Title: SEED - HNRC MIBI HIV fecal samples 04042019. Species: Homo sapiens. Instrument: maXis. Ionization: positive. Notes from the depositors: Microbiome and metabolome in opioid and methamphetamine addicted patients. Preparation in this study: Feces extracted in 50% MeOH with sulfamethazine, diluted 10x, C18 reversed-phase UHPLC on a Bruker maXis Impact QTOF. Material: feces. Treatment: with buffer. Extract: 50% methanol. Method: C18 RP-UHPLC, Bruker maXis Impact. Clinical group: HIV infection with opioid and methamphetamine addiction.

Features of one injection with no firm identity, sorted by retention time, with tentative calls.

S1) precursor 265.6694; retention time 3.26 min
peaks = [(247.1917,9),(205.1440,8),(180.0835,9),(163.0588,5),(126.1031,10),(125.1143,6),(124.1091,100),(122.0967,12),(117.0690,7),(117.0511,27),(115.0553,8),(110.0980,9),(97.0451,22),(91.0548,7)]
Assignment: Formula: undetermined. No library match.

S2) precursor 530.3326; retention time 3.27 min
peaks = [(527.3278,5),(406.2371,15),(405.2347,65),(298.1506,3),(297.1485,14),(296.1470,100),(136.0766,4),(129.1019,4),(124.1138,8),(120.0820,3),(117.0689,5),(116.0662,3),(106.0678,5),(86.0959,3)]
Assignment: Ion C29H42F2N5O2+, likely [M+H]+ of C29H41F2N5O2; structure open. Likely class: Tropane alkaloids.
Possible structures for C29H41F2N5O2 [M+H]+ (probability): 13% Cc1nnc(C(C)C)n1C1CC2CCC(C1)N2CCC(NC(=O)C1CCC(F)(F)C(O)C1)c1ccccc1; 8% Cc1nnc(C(C)C)n1C1CC2CCC(C1)N2CCC(NC(=O)C1CCC(F)(F)CC1O)c1ccccc1; 6% 4-Hydroxyphenyl Maraviroc, Cc1nnc(C(C)C)n1C1CC2CCC(C1)N2CCC(NC(=O)C1CCC(F)(F)CC1)c1ccc(O)cc1; 73% none of these
Peaks: m/z 296.1470 C16H20F2NO2+

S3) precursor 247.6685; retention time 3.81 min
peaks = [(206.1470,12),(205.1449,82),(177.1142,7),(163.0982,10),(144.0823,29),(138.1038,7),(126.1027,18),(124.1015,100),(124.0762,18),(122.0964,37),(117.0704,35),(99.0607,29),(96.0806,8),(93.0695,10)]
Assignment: Formula: undetermined. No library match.

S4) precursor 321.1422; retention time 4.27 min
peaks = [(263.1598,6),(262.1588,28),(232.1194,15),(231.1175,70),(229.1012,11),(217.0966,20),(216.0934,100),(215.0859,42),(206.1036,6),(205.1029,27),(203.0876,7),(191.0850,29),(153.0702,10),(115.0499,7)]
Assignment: Ranked ion formulas (unconfirmed): C20H21N2S+ (score 0.71, explains 60%). Assuming C20H21N2S+: main product ions: 262.1588 C19H20N+, 231.1175 C18H15+, 229.1012 C18H13+, 215.0859 C17H11+, 191.0850 C15H11+, 153.0702 C12H9+. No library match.

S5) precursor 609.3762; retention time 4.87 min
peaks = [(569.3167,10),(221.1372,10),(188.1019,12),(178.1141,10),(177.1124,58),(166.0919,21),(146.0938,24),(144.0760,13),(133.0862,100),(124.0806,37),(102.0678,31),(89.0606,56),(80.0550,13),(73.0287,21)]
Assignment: By mass alone: 133.0862 C6H13O3+, 73.0287 C3H5O2+. Possible markers: 133.0862 (polyethylene glycol unit). Formula: undetermined. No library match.

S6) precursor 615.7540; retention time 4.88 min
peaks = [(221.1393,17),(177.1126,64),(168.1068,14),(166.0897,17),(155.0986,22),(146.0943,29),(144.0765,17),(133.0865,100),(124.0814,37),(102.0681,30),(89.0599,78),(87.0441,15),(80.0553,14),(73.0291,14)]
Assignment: By mass alone: 144.0765 C5H10N3O2+, 133.0865 C6H13O3+, 89.0599 C4H9O2+, 87.0441 C4H7O2+, 73.0291 C3H5O2+. Possible markers: 133.0865 (polyethylene glycol unit), 89.0599 (polyethylene glycol unit). Formula: undetermined. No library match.

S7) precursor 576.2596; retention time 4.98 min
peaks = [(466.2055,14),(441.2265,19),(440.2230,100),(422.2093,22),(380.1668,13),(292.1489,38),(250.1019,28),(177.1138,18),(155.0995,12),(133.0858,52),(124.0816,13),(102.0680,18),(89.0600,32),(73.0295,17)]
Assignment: Tentatively para-Hydroxyatorvastatin, CC(C)c1c(C(=O)Nc2ccc(O)cc2)c(-c2ccccc2)c(-c2ccc(F)cc2)n1CCC(O)CC(O)CC(=O)O (C33H35FN2O6, [M+H]+). Likely class: Pyrroles. The selected precursor is its M+1 isotope peak.

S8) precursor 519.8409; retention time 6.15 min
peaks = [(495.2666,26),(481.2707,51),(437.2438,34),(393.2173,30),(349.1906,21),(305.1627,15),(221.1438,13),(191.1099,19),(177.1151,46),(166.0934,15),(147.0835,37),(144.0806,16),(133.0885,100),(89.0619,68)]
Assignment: By mass alone: 144.0806 C10H10N+. Formula: undetermined. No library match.

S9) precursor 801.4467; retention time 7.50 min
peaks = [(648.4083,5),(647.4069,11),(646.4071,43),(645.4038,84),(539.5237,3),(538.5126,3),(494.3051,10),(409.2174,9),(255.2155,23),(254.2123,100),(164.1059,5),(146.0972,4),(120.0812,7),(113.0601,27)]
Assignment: By mass alone: 120.0812 C8H10N+, 113.0601 C6H9O2+. Formula: undetermined. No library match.
